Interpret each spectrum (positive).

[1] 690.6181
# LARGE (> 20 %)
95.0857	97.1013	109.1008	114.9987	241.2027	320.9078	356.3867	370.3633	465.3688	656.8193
Fragments: 109.1008 C8H13+, 97.1013 C7H13+, 95.0857 C7H11+. Ion formula probably C47H80NO2+. RT = 4368 s

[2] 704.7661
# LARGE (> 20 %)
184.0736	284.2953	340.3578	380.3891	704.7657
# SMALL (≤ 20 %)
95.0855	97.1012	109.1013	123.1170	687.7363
Fragments with one fitting formula: 123.1170 C9H15+, 109.1013 C8H13+, 97.1012 C7H13+, 95.0855 C7H11+. No confident formula. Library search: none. RT = 4356 s

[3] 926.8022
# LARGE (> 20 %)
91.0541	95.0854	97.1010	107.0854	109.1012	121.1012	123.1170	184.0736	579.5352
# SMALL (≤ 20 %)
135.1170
Fragments with one fitting formula: 135.1170 C10H15+, 123.1170 C9H15+, 121.1012 C9H13+, 109.1012 C8H13+, 107.0854 C8H11+, 97.1010 C7H13+, 95.0854 C7H11+, 91.0541 C7H7+. No confident formula. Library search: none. RT = 4268 s

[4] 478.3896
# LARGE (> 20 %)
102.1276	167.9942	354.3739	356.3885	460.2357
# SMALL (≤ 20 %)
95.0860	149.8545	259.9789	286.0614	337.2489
Ion formula probably C29H52NO4+. RT = 4270 s

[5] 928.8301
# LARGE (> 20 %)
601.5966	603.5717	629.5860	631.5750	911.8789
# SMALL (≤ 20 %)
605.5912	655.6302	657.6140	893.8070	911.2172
Ion formula probably C59H110NO6+. Class: Glycerolipids. RT = 4334 s

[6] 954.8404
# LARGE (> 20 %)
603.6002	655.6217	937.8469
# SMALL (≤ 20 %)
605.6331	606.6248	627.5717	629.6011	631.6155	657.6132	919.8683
Ion formula C61H110NO6+; adduct and structure open. The selected precursor is its M+2 isotope peak. RT = 4341 s

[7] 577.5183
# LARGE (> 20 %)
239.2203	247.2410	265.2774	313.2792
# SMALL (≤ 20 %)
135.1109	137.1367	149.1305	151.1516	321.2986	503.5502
Ion formula probably C37H69O4+. RT = 4326 s

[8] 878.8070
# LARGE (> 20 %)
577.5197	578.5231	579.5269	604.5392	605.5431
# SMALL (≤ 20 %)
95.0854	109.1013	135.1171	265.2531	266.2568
Fragments with one fitting formula: 135.1171 C10H15+, 109.1013 C8H13+, 95.0854 C7H11+. No confident formula. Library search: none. RT = 4323 s

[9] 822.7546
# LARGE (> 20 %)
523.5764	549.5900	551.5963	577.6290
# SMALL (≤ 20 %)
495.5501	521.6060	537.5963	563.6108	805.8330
Ion formula C51H100NO6+; adduct and structure open. A better scan would help confirm this. RT = 4279 s

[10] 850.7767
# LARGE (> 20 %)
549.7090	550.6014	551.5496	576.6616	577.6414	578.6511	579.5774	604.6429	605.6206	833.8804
Ion formula probably C53H102NO6+. The selected precursor is its M+2 isotope peak. RT = 4283 s

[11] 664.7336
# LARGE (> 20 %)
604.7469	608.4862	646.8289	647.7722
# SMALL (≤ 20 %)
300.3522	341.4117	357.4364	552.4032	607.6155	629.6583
Likely inorganic or metal-containing ion. RT = 4290 s

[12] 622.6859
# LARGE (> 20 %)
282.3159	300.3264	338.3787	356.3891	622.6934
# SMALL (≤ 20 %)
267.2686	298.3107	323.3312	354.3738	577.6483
Tentative formulas, best first: C42H88NO+ (85% of fragment height). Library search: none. RT = 4274 s

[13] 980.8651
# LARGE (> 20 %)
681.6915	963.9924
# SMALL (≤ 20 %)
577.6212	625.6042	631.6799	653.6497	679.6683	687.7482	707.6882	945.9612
Ion formula probably C63H114NO6+. Some main peaks are unassigned, so the spectrum may be mixed. RT = 4355 s

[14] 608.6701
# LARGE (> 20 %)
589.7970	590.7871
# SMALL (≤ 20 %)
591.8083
Ion formula probably C41H86NO+. RT = 4291 s

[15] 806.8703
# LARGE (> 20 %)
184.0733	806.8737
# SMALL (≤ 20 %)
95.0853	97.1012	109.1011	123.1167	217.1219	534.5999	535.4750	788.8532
Fragments with one fitting formula: 123.1167 C9H15+, 109.1011 C8H13+, 97.1012 C7H13+, 95.0853 C7H11+. No confident formula. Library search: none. RT = 4346 s

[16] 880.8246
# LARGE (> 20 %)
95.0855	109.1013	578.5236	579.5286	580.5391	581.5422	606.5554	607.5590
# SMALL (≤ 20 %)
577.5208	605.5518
Fragments with one fitting formula: 109.1013 C8H13+, 95.0855 C7H11+. No confident formula. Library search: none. RT = 4366 s

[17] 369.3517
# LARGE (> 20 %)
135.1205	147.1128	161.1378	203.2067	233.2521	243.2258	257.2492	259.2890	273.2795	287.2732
Ion formula C27H45+; adduct and structure open. A better scan would help confirm this. Some main peaks are unassigned, so the spectrum may be mixed. RT = 4351 s

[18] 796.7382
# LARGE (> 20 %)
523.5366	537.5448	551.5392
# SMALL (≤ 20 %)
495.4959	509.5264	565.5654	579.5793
Ion formula C49H98NO6+; adduct and structure open. A better scan would help confirm this. RT = 4273 s

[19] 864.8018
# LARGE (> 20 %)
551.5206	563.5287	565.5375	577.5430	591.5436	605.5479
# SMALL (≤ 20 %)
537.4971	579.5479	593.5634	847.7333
Ion formula C54H106NO6+; adduct and structure open. A better scan would help confirm this. RT = 4345 s

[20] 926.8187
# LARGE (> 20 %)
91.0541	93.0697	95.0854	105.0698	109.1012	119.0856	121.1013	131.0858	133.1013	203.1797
Ion C59H108NO6+, likely [M+NH4]+ of C59H104O6; structure open. A better scan would help confirm this. RT = 4330 s

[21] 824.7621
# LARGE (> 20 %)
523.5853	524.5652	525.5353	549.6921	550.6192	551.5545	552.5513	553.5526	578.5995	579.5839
Ion formula probably C51H100NO6+. The selected precursor is its M+2 isotope peak. RT = 4284 s

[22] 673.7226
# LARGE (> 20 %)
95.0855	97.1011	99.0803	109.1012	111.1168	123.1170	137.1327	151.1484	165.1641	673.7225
Tentative formulas, best first: C47H93O+ (100% of fragment height). The first would be C47H92O as [M+H]+. Under C47H93O+: fragments: 123.1170 C9H15+, 109.1012 C8H13+. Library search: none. RT = 4339 s

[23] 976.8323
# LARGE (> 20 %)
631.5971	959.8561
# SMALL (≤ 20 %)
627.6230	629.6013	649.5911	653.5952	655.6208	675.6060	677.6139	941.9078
Ion formula C63H110NO6+; adduct and structure open. A better scan would help confirm this. RT = 4315 s

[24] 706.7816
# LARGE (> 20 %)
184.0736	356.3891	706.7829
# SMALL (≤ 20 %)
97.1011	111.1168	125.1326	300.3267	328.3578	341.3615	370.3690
Fragments with one fitting formula: 125.1326 C9H17+, 111.1168 C8H15+, 97.1011 C7H13+. No confident formula. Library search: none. RT = 4358 s

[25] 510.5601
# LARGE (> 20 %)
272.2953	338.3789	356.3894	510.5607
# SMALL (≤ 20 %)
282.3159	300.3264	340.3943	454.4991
Ion C34H72NO+, likely [M]+ of C34H72NO; structure open. RT = 4334 s.
Possible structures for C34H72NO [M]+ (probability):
CCCCCCCCCCCCCCCCC[N+](CCO)(CCCC)CCCCCCCCCCC (in silico): 0.14
none of these: 0.86

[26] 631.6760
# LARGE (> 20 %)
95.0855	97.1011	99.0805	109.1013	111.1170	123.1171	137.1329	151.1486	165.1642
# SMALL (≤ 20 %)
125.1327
Main product ions: 151.1486 C11H19+, 137.1329 C10H17+, 123.1171 C9H15+, 109.1013 C8H13+, 97.1011 C7H13+, 95.0855 C7H11+. Ion formula probably C44H87O+. RT = 4275 s

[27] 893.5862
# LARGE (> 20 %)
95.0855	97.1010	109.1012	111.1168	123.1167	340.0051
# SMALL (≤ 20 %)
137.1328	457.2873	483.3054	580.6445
Fragments with one fitting formula: 137.1328 C10H17+, 123.1167 C9H15+, 111.1168 C8H15+, 109.1012 C8H13+, 97.1010 C7H13+, 95.0855 C7H11+. No confident formula. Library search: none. RT = 4282 s

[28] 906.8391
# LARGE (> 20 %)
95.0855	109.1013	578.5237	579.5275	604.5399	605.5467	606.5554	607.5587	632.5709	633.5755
Fragments with one fitting formula: 109.1013 C8H13+, 95.0855 C7H11+. No confident formula. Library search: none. RT = 4365 s

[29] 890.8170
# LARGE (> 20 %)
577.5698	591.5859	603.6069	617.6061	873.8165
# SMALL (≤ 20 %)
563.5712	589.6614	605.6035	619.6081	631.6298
Ion formula C56H108NO6+; adduct and structure open. A better scan would help confirm this. RT = 4345 s

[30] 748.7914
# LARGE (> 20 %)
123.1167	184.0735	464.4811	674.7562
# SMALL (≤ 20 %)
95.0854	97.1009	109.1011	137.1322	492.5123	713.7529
Mass differences fit H2O + NH3 to 713.7529. Fragments with one fitting formula: 137.1322 C10H17+, 123.1167 C9H15+, 109.1011 C8H13+, 97.1009 C7H13+, 95.0854 C7H11+. No confident formula. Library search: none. RT = 4288 s

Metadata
Organism or sample type: Homo sapiens
MS platform: LTQ Orbitrap Velos
Preparation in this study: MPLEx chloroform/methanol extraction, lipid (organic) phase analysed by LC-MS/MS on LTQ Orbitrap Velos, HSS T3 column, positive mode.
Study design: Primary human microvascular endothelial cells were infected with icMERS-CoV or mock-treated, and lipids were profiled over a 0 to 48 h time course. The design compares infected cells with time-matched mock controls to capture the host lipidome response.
This injection: method: lipidomics, positive mode, HSS T3 column, LTQ Orbitrap Velos; treatment: mock infection; extract: MPLEx chloroform phase (lipids); material: primary human microvascular endothelial cells; time: 0 h
Dataset: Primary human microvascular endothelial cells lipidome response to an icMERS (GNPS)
Tags: omics, lipidomics, MERS-CoV
Repository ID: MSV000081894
